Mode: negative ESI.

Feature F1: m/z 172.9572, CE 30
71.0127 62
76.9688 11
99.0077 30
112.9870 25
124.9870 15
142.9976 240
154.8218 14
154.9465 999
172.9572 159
Likely inorganic or metal-containing ion. Confidence 0.80. Observed at 7.3 min.

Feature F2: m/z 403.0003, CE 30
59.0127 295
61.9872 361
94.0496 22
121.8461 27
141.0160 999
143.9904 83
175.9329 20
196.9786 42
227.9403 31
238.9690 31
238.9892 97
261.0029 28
Probably not a sample metabolite as such: salt cluster ion, C8H15O12PNa3-. Confidence 0.97. Observed at 7.3 min.

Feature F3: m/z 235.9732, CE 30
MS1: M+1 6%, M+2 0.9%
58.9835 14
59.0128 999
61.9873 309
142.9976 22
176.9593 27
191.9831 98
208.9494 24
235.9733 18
Probably not a sample metabolite as such: salt cluster ion, C4H8NO6PK-. A better scan would help confirm this. Confidence 0.95. Observed at 7.3 min.

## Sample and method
Organism or sample type: Mus musculus
Mass spectrometer: Thermo Q Exactive HF-X Orbitrap
Preparation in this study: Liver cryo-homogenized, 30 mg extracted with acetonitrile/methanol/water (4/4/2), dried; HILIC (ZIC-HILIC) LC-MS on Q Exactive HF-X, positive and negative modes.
Sample metadata: treatment: fed (control); method: HILIC negative mode; extract: acetonitrile/methanol/water 4/4/2; material: Liver; genotype: wild type
Data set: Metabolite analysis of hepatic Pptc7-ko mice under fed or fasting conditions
